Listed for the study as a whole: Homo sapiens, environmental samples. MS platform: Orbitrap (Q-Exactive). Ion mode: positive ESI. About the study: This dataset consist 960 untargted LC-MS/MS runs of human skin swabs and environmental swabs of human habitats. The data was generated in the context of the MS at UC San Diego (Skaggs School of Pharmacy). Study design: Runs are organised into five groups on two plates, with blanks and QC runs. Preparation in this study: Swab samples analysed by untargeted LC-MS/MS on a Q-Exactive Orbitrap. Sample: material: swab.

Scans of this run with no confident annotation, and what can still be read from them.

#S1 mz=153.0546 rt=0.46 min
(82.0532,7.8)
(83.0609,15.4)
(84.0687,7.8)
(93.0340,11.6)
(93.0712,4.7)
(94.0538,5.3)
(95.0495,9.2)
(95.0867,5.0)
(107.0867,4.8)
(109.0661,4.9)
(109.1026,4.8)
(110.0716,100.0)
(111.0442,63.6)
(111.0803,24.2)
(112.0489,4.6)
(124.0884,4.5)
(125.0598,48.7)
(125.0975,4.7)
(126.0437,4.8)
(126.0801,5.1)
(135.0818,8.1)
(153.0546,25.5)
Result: Main product ions: 125.0598 C7H9O2+, 111.0442 C6H7O2+, 95.0495 C6H7O+, 93.0340 C6H5O+. C8H9O3+; most likely C8H8O3 as [M+H]+. No structure assigned.

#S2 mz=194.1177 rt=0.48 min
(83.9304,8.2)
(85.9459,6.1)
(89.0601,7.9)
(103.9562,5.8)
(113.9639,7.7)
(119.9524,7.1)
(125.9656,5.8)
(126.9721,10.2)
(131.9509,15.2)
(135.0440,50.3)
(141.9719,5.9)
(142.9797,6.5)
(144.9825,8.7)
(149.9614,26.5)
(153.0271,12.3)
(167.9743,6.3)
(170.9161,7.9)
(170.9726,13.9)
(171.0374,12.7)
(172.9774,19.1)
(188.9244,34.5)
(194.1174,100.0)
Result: Ion formula probably C11H16NO2+.

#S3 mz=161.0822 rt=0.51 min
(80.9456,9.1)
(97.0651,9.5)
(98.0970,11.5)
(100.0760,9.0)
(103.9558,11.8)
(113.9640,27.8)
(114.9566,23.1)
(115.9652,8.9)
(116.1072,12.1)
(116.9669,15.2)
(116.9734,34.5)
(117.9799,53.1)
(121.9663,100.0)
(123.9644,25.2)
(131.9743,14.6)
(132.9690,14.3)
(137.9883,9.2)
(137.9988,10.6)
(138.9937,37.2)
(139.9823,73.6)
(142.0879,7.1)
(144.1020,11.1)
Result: Ion formula C8H9N4+; adduct and structure open. A better scan would help confirm this. Much of the strong signal is not assigned to this ion.

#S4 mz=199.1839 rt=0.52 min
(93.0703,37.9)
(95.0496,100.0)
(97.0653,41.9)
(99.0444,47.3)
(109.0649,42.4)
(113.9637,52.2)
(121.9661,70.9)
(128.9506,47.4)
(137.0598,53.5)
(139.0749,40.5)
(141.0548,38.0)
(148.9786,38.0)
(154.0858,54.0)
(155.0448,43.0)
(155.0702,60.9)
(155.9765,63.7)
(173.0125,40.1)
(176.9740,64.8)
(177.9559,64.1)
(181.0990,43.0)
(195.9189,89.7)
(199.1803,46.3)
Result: No annotation.

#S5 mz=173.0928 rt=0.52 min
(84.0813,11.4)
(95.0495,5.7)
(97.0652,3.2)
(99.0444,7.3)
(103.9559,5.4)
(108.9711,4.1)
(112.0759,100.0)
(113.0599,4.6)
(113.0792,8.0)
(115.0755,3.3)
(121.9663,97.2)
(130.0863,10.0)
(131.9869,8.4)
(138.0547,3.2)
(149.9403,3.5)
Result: C7H13N2O3+; most likely C7H12N2O3 as [M+H]+. No structure assigned.

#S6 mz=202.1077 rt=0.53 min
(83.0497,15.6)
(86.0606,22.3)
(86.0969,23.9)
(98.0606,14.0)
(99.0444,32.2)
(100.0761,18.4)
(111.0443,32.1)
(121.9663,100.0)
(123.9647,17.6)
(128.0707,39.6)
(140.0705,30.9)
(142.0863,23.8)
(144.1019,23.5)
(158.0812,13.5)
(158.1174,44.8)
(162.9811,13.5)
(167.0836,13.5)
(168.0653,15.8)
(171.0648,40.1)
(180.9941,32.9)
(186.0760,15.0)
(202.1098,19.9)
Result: Peaks explained: 171.0648 C8H11O4+, 158.1174 C8H16NO2+. Ion formula probably C9H16NO4+.

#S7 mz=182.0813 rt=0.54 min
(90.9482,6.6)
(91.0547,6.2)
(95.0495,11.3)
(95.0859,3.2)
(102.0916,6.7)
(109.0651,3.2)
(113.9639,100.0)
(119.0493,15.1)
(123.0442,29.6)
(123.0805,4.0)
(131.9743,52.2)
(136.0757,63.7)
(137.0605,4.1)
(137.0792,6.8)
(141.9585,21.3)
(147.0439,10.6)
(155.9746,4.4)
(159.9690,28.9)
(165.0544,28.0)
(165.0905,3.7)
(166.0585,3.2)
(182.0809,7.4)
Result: Assigned ions: 165.0544 C9H9O3+, 136.0757 C8H10NO+, 123.0442 C7H7O2+. Ion formula C9H12NO3+; adduct and structure open. Much of the strong signal is not assigned to this ion.

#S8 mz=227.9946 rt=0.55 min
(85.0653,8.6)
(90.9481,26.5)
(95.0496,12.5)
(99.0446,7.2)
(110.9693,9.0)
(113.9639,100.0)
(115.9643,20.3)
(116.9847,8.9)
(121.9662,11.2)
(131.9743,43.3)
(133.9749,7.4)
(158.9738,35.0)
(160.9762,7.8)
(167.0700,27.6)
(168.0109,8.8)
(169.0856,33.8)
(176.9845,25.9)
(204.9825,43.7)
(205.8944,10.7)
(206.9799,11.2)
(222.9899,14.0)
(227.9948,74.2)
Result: Likely iron adduct ion: FeC7H10NO4+.

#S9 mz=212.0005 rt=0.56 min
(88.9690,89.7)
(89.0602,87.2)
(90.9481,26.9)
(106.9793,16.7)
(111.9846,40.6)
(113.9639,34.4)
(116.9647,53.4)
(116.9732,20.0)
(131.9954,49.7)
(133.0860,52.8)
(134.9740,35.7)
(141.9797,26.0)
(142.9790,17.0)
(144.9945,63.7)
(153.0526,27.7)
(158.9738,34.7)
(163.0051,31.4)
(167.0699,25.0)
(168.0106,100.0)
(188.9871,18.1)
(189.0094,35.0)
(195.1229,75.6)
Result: Likely iron adduct ion: FeC7H10NO3+.

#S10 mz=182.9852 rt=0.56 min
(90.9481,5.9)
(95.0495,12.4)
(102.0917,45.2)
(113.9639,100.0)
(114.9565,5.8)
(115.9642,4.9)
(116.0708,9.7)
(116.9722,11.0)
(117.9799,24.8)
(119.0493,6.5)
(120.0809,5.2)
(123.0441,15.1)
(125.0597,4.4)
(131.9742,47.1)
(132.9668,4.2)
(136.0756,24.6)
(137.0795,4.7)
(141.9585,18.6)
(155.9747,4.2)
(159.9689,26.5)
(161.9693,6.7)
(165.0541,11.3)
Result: Likely iron adduct ion: FeC5H7N2O2+.

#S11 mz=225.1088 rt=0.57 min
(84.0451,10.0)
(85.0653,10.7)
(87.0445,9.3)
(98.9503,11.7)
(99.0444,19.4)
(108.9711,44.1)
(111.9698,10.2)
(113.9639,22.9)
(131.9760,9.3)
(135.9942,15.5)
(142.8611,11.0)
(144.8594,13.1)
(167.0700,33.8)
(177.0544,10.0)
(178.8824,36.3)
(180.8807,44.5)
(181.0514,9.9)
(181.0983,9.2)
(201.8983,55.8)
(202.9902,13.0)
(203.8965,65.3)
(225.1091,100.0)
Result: Fragments with one fitting formula: 99.0444 C5H7O2+, 87.0445 C4H7O2+, 85.0653 C5H9O+.

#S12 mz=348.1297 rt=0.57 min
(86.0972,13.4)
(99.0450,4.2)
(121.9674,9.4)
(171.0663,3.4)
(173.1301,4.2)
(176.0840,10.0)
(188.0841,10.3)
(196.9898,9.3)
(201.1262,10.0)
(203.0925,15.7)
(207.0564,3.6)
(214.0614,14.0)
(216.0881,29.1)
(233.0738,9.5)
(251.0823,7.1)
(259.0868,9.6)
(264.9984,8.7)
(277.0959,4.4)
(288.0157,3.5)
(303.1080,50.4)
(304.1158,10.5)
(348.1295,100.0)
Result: Fragments: 303.1080 C14H15N4O4+, 216.0881 C10H10N5O+. Likely Kinetin Riboside, OCC1OC(n2cnc3c(NCc4ccco4)ncnc32)C(O)C1O or a close isomer (C15H17N5O5, [M+H]+).
Structure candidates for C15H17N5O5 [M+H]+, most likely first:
Kinetin Riboside, OCC1OC(n2cnc3c(NCc4ccco4)ncnc32)C(O)C1O: 0.45
CC#Cc1nc(N)c2c(C(N)=O)cn(C3OC(CO)C(O)C3O)c2n1: 0.06
none of these: 0.49

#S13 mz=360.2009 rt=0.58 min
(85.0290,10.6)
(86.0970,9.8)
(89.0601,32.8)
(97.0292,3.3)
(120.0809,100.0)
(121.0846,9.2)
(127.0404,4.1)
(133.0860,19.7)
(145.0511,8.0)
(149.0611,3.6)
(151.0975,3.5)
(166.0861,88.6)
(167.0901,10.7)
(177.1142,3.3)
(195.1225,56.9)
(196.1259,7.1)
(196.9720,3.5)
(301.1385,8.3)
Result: Ion formula probably C17H30NO7+. A better scan would help confirm this.

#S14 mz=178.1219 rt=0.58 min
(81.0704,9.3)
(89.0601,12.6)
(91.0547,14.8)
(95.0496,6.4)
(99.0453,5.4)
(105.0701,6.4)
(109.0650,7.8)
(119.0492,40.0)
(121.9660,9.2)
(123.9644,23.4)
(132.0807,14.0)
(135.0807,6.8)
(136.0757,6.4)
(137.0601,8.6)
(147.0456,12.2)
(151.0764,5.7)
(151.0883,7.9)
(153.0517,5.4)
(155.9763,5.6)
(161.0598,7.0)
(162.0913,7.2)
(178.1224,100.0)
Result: Fragment formulas: 162.0913 C10H12NO+, 132.0807 C9H10N+, 119.0492 C8H7O+, 109.0650 C7H9O+, 91.0547 C7H7+, 81.0704 C6H9+. C11H16NO+; most likely C11H15NO as [M+H]+. No structure assigned.

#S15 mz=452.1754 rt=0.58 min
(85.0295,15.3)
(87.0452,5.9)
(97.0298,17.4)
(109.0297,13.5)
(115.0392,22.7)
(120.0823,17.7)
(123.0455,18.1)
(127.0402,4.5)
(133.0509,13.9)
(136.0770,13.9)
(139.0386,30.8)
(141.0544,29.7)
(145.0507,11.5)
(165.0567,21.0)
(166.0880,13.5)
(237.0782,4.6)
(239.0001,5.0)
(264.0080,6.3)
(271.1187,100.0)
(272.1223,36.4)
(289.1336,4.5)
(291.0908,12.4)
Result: Assigned ions: 271.1187 C13H19O6+, 139.0386 C7H7O3+. Ion formula probably C18H30NO12+.

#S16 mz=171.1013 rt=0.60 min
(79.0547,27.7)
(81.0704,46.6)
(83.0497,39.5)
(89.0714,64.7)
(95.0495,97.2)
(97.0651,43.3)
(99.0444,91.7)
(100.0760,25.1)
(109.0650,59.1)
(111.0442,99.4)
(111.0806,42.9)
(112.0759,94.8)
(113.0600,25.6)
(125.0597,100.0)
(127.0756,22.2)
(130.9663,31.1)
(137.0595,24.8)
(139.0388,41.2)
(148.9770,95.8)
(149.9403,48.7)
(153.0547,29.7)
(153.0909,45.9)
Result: Neutral losses: H2O to 153.0909, C2H6O to 125.0597, C2H4O2 to 111.0806. Fragments with one fitting formula: 112.0759 C6H10NO+, 111.0442 C6H7O2+, 109.0650 C7H9O+, 99.0444 C5H7O2+, 95.0495 C6H7O+.

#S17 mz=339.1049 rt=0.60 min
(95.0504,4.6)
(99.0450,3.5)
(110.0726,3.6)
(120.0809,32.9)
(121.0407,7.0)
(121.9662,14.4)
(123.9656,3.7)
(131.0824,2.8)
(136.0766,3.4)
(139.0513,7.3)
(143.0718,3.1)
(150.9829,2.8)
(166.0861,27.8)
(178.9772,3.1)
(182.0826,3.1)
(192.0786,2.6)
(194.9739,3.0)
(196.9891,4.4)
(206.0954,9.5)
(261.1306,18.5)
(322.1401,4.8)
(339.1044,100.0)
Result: Fragments with one fitting formula: 136.0766 C8H10NO+, 120.0809 C8H10N+.

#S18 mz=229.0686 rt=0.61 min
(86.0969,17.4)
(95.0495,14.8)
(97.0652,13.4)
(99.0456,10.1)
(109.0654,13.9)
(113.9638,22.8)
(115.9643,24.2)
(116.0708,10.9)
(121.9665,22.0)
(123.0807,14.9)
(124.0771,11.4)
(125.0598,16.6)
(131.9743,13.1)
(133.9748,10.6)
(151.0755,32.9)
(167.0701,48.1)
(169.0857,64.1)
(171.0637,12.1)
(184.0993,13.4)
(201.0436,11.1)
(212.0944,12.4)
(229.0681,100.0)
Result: Fragments with one fitting formula: 97.0652 C6H9O+.

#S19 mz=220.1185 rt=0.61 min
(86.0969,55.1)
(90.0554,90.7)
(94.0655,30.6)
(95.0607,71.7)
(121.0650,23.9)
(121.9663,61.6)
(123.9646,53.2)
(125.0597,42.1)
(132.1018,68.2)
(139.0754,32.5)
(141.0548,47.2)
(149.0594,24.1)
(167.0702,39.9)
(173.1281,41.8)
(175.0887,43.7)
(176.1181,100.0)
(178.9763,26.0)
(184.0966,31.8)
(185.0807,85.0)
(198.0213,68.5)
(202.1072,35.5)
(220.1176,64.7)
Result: Ion formula C9H18NO5+; adduct and structure open. A better scan would help confirm this.

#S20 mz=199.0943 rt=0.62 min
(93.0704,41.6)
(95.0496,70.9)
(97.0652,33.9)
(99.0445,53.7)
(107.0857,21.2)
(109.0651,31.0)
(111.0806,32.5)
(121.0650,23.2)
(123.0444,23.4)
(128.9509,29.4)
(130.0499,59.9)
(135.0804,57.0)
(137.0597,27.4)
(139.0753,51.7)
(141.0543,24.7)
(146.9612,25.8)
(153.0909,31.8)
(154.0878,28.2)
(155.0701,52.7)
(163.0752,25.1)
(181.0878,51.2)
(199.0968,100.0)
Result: Fragments with one fitting formula: 130.0499 C5H8NO3+, 123.0444 C7H7O2+.

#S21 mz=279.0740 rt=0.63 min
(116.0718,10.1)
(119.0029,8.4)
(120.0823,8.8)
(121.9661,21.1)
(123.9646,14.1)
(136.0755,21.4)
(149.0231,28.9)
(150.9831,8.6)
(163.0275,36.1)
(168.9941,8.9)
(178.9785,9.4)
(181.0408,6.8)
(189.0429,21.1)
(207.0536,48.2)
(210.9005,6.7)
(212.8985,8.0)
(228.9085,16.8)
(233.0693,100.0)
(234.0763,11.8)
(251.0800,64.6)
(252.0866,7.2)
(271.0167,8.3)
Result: Formula candidates: C9H16N2O6P+ (score 0.29, explains 56%); C14H12N2NaO3+ (score 0.12, explains 56%). Neutral losses: CO to 251.0800, CH2O2 to 233.0693.

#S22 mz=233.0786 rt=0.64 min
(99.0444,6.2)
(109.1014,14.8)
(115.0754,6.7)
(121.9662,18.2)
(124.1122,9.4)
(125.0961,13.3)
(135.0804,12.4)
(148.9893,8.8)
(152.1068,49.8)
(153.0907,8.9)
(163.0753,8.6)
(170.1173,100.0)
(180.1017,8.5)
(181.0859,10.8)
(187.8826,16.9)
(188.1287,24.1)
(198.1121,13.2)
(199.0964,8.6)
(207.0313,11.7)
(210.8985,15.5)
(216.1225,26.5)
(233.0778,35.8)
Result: Ion formula probably C11H14NaO4+. A better scan would help confirm this. Much of the strong signal is not assigned to this ion.
